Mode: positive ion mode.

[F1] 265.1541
strong (>30%): 72.081 [C4H10N+]
medium (5-30%): 166.086 [C9H12NO2+ loss of C5H9NO] 120.080 [C8H10N+] 225.109 55.054 [C4H7+] 95.049 [C6H7O+]
weak (<5%): 219.065 223.094 265.155 [C14H21N2O3+ precursor]
Call: [M+H]+ of C14H20N2O3; a weak lead is Valylphenylalanine, CC(C)C(N)C(=O)NC(Cc1ccccc1)C(=O)O or something close to it. Likely class: Carboxylic acids and derivatives. Estimated probability 0.56. Elutes at 2.0 min.
Ranked candidates for C14H20N2O3 [M+H]+: Valylphenylalanine, CC(C)C(N)C(=O)NC(Cc1ccccc1)C(=O)O, p=56%; not listed, p=44%

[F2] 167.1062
strong (>30%): 84.959 121.101 [C9H13+ loss of CH2O2] 167.106 [C10H15O2+ precursor] 79.054 [C6H7+ loss of C4H8O2] 125.059 [C7H9O2+ loss of C3H6] 93.070 [C7H9+ loss of C3H6O2]
medium (5-30%): 102.970 149.095 [C10H13O+ loss of H2O] 120.980 107.085 [C8H11+ loss of C2H4O2] 81.070 [C6H9+ loss of C4H6O2] 123.080 [C8H11O+ loss of C2H4O] 121.064 [C8H9O+ loss of C2H6O] 111.044 [C6H7O2+ loss of C4H8] 149.107 97.065 [C6H9O+ loss of C4H6O] 143.996 123.091 67.054 [C5H7+] 95.085 [C7H11+ loss of C3H4O2] 131.085 [C10H11+ loss of 2 H2O]
weak (<5%): 149.059 121.076 107.049 [C7H7O+ loss of C3H8O]
Call: C10H15O2+; most likely C10H14O2 as [M+H]+. No structure assigned. Estimated probability 0.76. Elutes at 1.9 min.
Ranked candidates for C10H14O2 [M+H]+: Perillic acid, C=C(C)C1CC=C(C(=O)O)CC1, p=20%; myrtenic acid, CC1(C)C2CC=C(C(=O)O)C1C2, p=6%; not listed, p=74%

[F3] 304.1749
strong (>30%): 113.059 [C6H9O2+]
medium (5-30%): 260.089
weak (<5%): 69.033 [C4H5O+] 130.065
Call: [M+NH4]+ of C14H22O6; a weak lead is C=C(C)C(=O)OCCOCCOCCOC(=O)C(=C)C or something close to it. Estimated probability 0.52. Elutes at 2.0 min.
Ranked candidates for C14H22O6 [M+NH4]+: C=C(C)C(=O)OCCOCCOCCOC(=O)C(=C)C, p=43%; not listed, p=57%

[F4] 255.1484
strong (>30%): 255.148 [C16H19N2O+ precursor]
medium (5-30%): 237.138 [C16H17N2+ loss of H2O] 218.081 168.080 [C12H10N+ loss of C4H9NO] 190.086 185.107 [C12H13N2+ loss of C4H6O]
weak (<5%): 156.080 [C11H10N+ loss of C5H9NO] 222.115 [C15H14N2+•] 219.084 184.075 [C12H10NO+ loss of C4H9N] 88.075 [C4H10NO+] 208.096 72.081 [C4H10N+] 154.065 [C11H8N+] 84.081 [C5H10N+] 172.075 [C11H10NO+ loss of C5H9N] 87.044 196.112 [C14H14N+ loss of C2H5NO] 238.141 213.075 197.107 [C13H13N2+ loss of C3H6O] 96.080 [C6H10N+] 212.107 [C14H14NO+ loss of C2H5N] 236.090 180.101 81.070 [C6H9+] 70.065 [C4H8N+] 182.096 [C13H12N+ loss of C3H7NO]
Call: C16H19N2O+; most likely C16H18N2O as [M+H]+. No structure assigned. Likely class: Ergoline and derivatives. Estimated probability 0.80. Elutes at 2.0 min.
Ranked candidates for C16H18N2O [M+H]+: Epoxyagroclavine, CN1CC2(C)OC2C2c3cccc4[nH]cc(c34)CC21, p=14%; Setoclavine, CN1CC(C)(O)C=C2c3cccc4[nH]cc(c34)CC21, p=3%; not listed, p=83%

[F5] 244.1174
strong (>30%): 102.091 181.049 [C9H9O4+ loss of C2H9NO] 199.060 [C9H11O5+ loss of C2H7N] 151.072 86.096 123.116 [C9H15+]
medium (5-30%): 181.083 163.072 81.070 [C6H9+] 62.060 165.089 95.085 [C7H11+] 128.107 103.095 84.081 183.065 [C9H11O4+ loss of C2H7NO]
weak (<5%): 152.077 153.054 [C8H9O3+ loss of C3H9NO2] 121.101 [C9H13+] 69.070 [C5H9+] 124.120 57.070 [C4H9+] 217.085 130.065 182.053
Call: Ion formula probably C11H18NO5+. Estimated probability 0.81. Elutes at 2.0 min.

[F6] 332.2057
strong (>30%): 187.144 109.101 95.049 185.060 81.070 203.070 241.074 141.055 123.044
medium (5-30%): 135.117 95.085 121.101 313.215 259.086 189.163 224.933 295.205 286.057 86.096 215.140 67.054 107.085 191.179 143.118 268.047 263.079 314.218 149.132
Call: Ion formula probably C16H30NO6+. A better scan would help confirm this. Elutes at 1.9 min.

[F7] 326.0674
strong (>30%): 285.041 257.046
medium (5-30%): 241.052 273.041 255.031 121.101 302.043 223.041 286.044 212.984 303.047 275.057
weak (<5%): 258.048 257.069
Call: Reads as iron adduct ion (FeC13H20NO5+). Estimated probability 0.72. Elutes at 1.9 min.

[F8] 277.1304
strong (>30%): 277.130 [C16H18N2NaO+ precursor] 120.080 [C8H10N+] 231.064
medium (5-30%): 259.059 231.112 203.070 [C13H10NNa+•] 233.080 [C14H12NNaO+•] 259.103 213.006 255.017 84.044 [C4H6NO+] 194.996
weak (<5%): 253.038 205.085 [C13H12NNa+•] 206.057 [C12H9NNaO+ loss of C4H9N] 163.147 186.091 [C12H12NO+ loss of C4H6NNa] 56.965 177.091 273.027 232.068 91.054 [C7H7+] 175.075 235.027 260.063 93.070 [C7H9+] 121.028 217.085
Call: C16H18N2NaO+; most likely C16H18N2O as [M+Na]+. No structure assigned. This ion alone may not settle the call. Estimated probability 0.74. Elutes at 2.0 min.

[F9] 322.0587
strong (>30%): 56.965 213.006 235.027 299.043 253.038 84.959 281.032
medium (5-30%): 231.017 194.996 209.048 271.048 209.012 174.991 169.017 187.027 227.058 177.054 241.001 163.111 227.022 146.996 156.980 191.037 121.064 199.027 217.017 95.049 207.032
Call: Reads as calcium adduct ion (CaC13H16NO6+). Estimated probability 0.72. Elutes at 2.0 min.

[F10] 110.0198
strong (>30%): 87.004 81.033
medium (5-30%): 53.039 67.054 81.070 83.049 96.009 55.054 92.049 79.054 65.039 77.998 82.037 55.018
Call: Fragments with one fitting formula: 65.039 C5H5+, 55.018 C3H3O+. No formula scored well. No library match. Elutes at 2.0 min.

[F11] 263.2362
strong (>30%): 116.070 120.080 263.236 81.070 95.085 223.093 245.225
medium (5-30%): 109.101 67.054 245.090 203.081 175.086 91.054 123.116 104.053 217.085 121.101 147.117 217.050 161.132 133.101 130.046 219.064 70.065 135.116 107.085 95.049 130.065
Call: Precursor loses H2O to 245.225. Fragments with one fitting formula: 161.132 C12H17+, 147.117 C11H15+, 135.116 C10H15+, 133.101 C10H13+, 123.116 C9H15+, 121.101 C9H13+, 109.101 C8H13+, 107.085 C8H11+, 95.085 C7H11+, 95.049 C6H7O+, 91.054 C7H7+, 81.070 C6H9+, 67.054 C5H7+. No formula scored well. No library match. Elutes at 1.9 min.

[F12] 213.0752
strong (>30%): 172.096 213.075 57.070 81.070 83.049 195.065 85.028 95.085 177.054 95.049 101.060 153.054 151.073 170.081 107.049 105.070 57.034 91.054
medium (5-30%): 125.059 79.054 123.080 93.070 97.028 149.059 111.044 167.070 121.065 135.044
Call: Precursor loses H2O to 195.065, 2 H2O to 177.054, C2H4O2 to 153.054, CH2O2 + H2O to 149.059. Fragments with one fitting formula: 153.054 C8H9O3+, 125.059 C7H9O2+, 123.080 C8H11O+, 121.065 C8H9O+, 111.044 C6H7O2+, 107.049 C7H7O+, 105.070 C8H9+, 101.060 C5H9O2+, 97.028 C5H5O2+, 95.085 C7H11+, 95.049 C6H7O+, 93.070 C7H9+, 91.054 C7H7+, 85.028 C4H5O2+, 83.049 C5H7O+, 81.070 C6H9+, 79.054 C6H7+, 57.070 C4H9+, 57.034 C3H5O+. No formula scored well. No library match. Elutes at 2.0 min.

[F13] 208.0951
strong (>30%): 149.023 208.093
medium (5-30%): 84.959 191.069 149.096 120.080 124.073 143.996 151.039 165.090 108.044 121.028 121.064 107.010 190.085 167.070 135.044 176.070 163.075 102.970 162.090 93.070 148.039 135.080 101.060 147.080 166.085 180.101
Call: Precursor loses NH3 to 191.069, HNCO to 165.090, C3H9N to 149.023. Fragments with one fitting formula: 149.096 C10H13O+, 135.080 C9H11O+, 121.064 C8H9O+, 120.080 C8H10N+, 108.044 C6H6NO+, 101.060 C5H9O2+, 93.070 C7H9+. No formula scored well. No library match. Elutes at 2.0 min.

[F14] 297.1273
strong (>30%): 249.106 [C8H14N6NaO2+ loss of CH4O2] 173.054 205.080 [C6H10N6NaO+ loss of C3H8O3] 237.106 [C7H14N6NaO2+ loss of C2H4O2] 252.068
medium (5-30%): 206.063 235.091 [C7H12N6NaO2+ loss of C2H6O2] 136.075 137.079 [C4H10N4Na+] 297.129 [C9H18N6NaO4+ precursor] 81.070 279.231 95.085 256.026 71.085 [C5H11+] 99.080 267.116 [C8H16N6NaO3+ loss of CH2O] 67.054 [C5H7+] 109.101 69.070 [C5H9+] 173.082 233.010 97.101 130.065 107.085 205.015
weak (<5%): 250.109 164.052
Call: Ion formula probably C9H18N6NaO4+. Estimated probability 0.55. Elutes at 2.0 min.
Ranked candidates for C9H18N6O4 [M+Na]+: COCNc1nc(NCOC)nc(N(CO)CO)n1, p=8%; COCN(COC)c1nc(N)nc(N(CO)CO)n1, p=7%; COCN(CO)c1nc(N)nc(N(CO)COC)n1 (in silico), p=7%; not listed, p=78%

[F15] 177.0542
strong (>30%): 160.075 135.044 [C8H7O2+ loss of C2H2O] 149.059 [C9H9O2+ loss of CO] 177.054 [C10H9O3+ precursor] 121.064 [C8H9O+ loss of C2O2] 132.080
medium (5-30%): 132.044 95.049 [C6H7O+ loss of C4H2O2] 107.049 [C7H7O+ loss of C3H2O2] 119.049 [C8H7O+ loss of C2H2O2] 93.070 [C7H9+ loss of C3O3] 150.091 118.065 131.049 [C9H7O+ loss of CH2O2] 159.021 109.028 [C6H5O2+ loss of C4H4O] 130.065 105.070 [C8H9+ loss of C2O3] 91.054 [C7H7+ loss of C3H2O3]
weak (<5%): 159.043 [C10H7O2+ loss of H2O] 136.047 131.026 72.081 79.054 [C6H7+ loss of C4H2O3]
Call: The ion is C10H9O3+. Estimated probability 0.99. Elutes at 1.9 min.

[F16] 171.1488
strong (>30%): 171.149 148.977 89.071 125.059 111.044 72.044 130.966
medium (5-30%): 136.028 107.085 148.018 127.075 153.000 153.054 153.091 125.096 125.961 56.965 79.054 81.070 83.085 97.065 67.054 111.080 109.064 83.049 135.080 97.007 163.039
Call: Ion formula probably C9H19N2O+. A better scan would help confirm this. Some main peaks are unassigned, so the spectrum may be mixed. Elutes at 2.0 min.

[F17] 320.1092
strong (>30%): 120.057 [C8H8O+•] 279.083 [C12H16NaO6+ loss of C2H3N]
medium (5-30%): 123.116 [C9H15+] 199.036 [C10H8NaO3+] 81.070 [C6H9+] 271.080 272.086 254.078 228.075 [C12H13NaO3+•] 121.101 [C9H13+] 213.051 [C11H10NaO3+] 172.039 [C10H6NO2+] 280.062 302.035 241.073 257.046 291.028 95.049 [C6H7O+] 163.111 [C11H15O+] 290.035 320.110 [C14H19NNaO6+ precursor] 185.117 [C10H17O3+] 188.070 [C11H10NO2+] 130.065 [C9H8N+] 167.106 [C10H15O2+] 259.084 303.028 67.054 [C5H7+]
Call: C14H19NNaO6+; most likely C14H19NO6 as [M+Na]+. No structure assigned. A better scan would help confirm this. Estimated probability 0.72. Elutes at 1.9 min.

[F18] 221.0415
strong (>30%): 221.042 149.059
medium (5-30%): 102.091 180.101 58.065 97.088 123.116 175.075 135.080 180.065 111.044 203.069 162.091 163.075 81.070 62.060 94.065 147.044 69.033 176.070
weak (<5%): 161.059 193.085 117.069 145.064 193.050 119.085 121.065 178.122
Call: Ion formula probably C9H10NaO5+. A better scan would help confirm this. Elutes at 1.9 min.

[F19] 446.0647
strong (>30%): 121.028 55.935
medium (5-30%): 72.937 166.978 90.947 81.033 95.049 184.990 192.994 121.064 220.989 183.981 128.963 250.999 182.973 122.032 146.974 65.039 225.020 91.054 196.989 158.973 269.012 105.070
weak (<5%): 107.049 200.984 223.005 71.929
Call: Fragments with one fitting formula: 121.064 C8H9O+, 105.070 C8H9+, 95.049 C6H7O+, 91.054 C7H7+, 81.033 C5H5O+, 65.039 C5H5+. No formula scored well. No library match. Elutes at 2.0 min.

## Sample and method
Acquired on: Q Exactive
Method: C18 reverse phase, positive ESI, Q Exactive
Run type: pooled QC
Title: Chemical and Genetic Fungal Diversity
Repository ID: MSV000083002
